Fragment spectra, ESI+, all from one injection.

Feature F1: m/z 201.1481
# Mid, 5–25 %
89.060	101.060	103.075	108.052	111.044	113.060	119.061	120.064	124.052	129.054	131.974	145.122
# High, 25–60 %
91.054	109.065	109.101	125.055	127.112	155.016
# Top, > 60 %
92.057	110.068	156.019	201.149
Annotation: Best ion formula, uncertain: C11H21O3+. Some main peaks are unassigned, so the spectrum may be mixed. Observed at 3.6 min.

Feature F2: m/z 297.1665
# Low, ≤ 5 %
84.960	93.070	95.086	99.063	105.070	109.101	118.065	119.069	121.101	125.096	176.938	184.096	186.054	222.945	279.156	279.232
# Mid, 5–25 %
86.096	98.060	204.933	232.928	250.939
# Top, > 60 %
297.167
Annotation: Reads as inorganic or metal-containing ion. A better scan would help confirm this. (p = 0.78). Observed at 3.6 min.

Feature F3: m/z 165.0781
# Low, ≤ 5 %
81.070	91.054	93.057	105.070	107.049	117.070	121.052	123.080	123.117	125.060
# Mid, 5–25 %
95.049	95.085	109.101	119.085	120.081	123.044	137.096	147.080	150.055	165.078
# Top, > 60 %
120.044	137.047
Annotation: Neutral losses: C2H4 to 137.047. Low-mass fragments fit 123.044 C7H7O2+, 120.081 C8H10N+, 119.085 C9H11+, 95.085 C7H11+, 95.049 C6H7O+. Observed at 3.7 min.

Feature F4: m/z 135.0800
# Low, ≤ 5 %
79.054	109.065 [C7H9O+ (C2H2 lost)]
# Mid, 5–25 %
91.054 [C7H7+ (C2H4O lost)]	105.070 [C8H9+ (CH2O lost)]	135.080 [C9H11O+ precursor]
# Top, > 60 %
107.085 [C8H11+ (CO lost)]
Annotation: C9H11O+; most likely C9H10O as [M+H]+. No structure assigned. Class: Benzene and substituted derivatives. (p = 0.88). Observed at 3.7 min.
Ranked candidates for C9H10O [M+H]+: 15% 3,4-Dimethylbenzaldehyde, Cc1ccc(C=O)cc1C; 7% 2,4-Dimethylbenzaldehyde, Cc1ccc(C=O)c(C)c1; 4% 3,5-Dimethylbenzaldehyde, Cc1cc(C)cc(C=O)c1; 74% not listed

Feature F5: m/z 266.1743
# Low, ≤ 5 %
97.101	119.049	129.091	131.049	187.148	191.081	205.055	266.174 [C15H24NO3+ precursor]
# Mid, 5–25 %
117.091 [C6H13O2+]	187.100	192.048	249.206
# High, 25–60 %
115.112 [C7H15O+]	173.154 [C10H21O2+ (C5H3NO lost)]
# Top, > 60 %
191.106 [C12H15O2+ (C3H9NO lost)]	220.079
Annotation: Best ion formula, uncertain: C15H24NO3+. A better scan would help confirm this. (p = 0.76). Observed at 3.8 min.

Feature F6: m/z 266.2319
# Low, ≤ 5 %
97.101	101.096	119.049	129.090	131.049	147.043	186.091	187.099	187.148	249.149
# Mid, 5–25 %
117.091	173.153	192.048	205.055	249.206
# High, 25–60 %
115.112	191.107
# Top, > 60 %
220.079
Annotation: C13H32NO4+; most likely C13H28O4 as [M+NH4]+. No structure assigned. Some main peaks are unassigned, so the spectrum may be mixed. Observed at 3.8 min.

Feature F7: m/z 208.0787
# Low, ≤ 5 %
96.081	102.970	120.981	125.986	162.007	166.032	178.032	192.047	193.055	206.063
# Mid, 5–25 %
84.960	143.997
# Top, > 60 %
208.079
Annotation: Neutral losses: C3H6 to 166.032. Low-mass fragments fit 96.081 C6H10N+. Observed at 3.8 min.

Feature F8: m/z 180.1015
# Low, ≤ 5 %
93.057	108.081 [C7H10N+ (C3H4O2 lost)]	120.044 [C7H6NO+ (C3H8O lost)]	121.088	138.128	148.076	164.071
# Mid, 5–25 %
134.060 [C8H8NO+ (C2H6O lost)]	137.047 [C7H7NO2+•]
# High, 25–60 %
152.071 [C8H10NO2+ (C2H4 lost)]	165.078 [C9H11NO2+•]
# Top, > 60 %
180.102 [C10H14NO2+ precursor]
Annotation: Tentatively ethyl 4-(methylamino)benzoate, CCOC(=O)c1ccc(NC)cc1 (C10H13NO2, [M+H]+). (p = 0.61). Observed at 3.8 min.
Ranked candidates for C10H13NO2 [M+H]+: 61% ethyl 4-(methylamino)benzoate, CCOC(=O)c1ccc(NC)cc1; 4% methyl 4-(dimethylamino)benzoate, COC(=O)c1ccc(N(C)C)cc1; 35% not listed

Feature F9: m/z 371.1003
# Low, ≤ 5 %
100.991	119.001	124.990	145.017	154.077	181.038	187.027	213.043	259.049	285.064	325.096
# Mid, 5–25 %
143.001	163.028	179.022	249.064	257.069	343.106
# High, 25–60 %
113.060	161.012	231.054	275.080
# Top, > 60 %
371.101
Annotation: Neutral losses: CO to 343.106. Low-mass fragments fit 113.060 C6H9O2+. Observed at 4.0 min.

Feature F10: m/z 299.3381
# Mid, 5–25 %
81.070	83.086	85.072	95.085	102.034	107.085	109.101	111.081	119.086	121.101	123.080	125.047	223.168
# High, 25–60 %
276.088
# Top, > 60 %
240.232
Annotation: Low-mass fragments fit 95.085 C7H11+, 83.086 C6H11+, 81.070 C6H9+. Observed at 4.0 min.

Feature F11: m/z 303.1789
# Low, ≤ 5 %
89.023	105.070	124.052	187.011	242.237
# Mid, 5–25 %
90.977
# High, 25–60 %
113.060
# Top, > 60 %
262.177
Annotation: Low-mass fragments fit 113.060 C6H9O2+. Tentative formulas, best first: C15H27O6+, score 0.41. Observed at 4.0 min.

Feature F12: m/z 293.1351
# Low, ≤ 5 %
81.070 [C6H9+]	90.977	93.070 [C7H9+]	109.065 [C7H9O+]	109.101 [C8H13+]	119.085 [C9H11+]	121.101 [C9H13+]	123.080 [C8H11O+]	127.112 [C8H15O+]	133.101 [C10H13+]	135.117 [C10H15+]	145.101 [C11H13+]	149.107	149.133 [C11H17+]	155.106 [C9H15O2+]	159.117 [C12H15+]	237.112 [C13H17O4+ (CH5NaO lost)]	275.161	275.200	275.248
# Mid, 5–25 %
235.166
# Top, > 60 %
293.136 [C14H22NaO5+ precursor]
Annotation: C14H22NaO5+; most likely C14H22O5 as [M+Na]+. No structure assigned. Another ion of the same compound would help confirm this. (p = 0.75). Observed at 4.1 min.

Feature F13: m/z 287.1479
# Low, ≤ 5 %
84.081	86.060	86.096	105.033	112.076	115.054	116.058	136.047	143.049	144.052	171.044	172.047	173.060	174.063	197.059	243.100	269.267
# Mid, 5–25 %
135.044 [C8H7O2+]	201.054
# High, 25–60 %
202.058	287.146 [C14H23O6+ precursor]
# Top, > 60 %
113.060 [C6H9O2+]
Annotation: Tentatively C=C(C)C(=O)OCCOCCOCCOC(=O)C(=C)C (C14H22O6, [M+H]+). (p = 0.55). Observed at 4.2 min.
Ranked candidates for C14H22O6 [M+H]+: 55% C=C(C)C(=O)OCCOCCOCCOC(=O)C(=C)C; 45% not listed

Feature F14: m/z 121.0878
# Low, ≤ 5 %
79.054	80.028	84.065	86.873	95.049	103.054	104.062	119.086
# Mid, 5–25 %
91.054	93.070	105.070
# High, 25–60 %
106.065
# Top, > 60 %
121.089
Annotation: Low-mass fragments fit 106.065 C7H8N+, 105.070 C8H9+, 93.070 C7H9+, 91.054 C7H7+, 79.054 C6H7+. Observed at 4.3 min.

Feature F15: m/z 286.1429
# Low, ≤ 5 %
84.081	86.060 [C4H8NO+]	86.096	95.085	109.101	113.060	115.054	123.117	135.117	142.123	143.049 [C10H7O+]	165.128	171.044 [C11H7O2+]	173.060	212.143	251.200
# Mid, 5–25 %
100.076 [C5H10NO+]	112.076 [C6H10NO+]	135.044 [C8H7O2+]
# Top, > 60 %
201.054 [C12H9O3+ (C5H11N lost)]	268.263	286.143 [C17H20NO3+ precursor]
Annotation: Tentatively Piperine, O=C(C=CC=Cc1ccc2c(c1)OCO2)N1CCCCC1 (C17H19NO3, [M+H]+). Class: Benzodioxoles. (p = 0.64). Observed at 4.4 min.
Ranked candidates for C17H19NO3 [M+H]+: 64% Piperine, O=C(C=CC=Cc1ccc2c(c1)OCO2)N1CCCCC1; 4% CC1CCCN1C(=O)C=CC=Cc1ccc2c(c1)OCO2; 3% O=C(C=CC=Cc1cccc2c1OCO2)N1CCCCC1; 29% not listed

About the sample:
Sample origin: Homo sapiens
Instrument: Q Exactive
Study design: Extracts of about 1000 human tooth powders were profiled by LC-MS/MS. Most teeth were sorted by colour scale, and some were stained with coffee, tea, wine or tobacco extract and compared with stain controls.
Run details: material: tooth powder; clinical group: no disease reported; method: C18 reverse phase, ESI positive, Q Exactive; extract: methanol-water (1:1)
Study: phase2 1000 teeth
Accession: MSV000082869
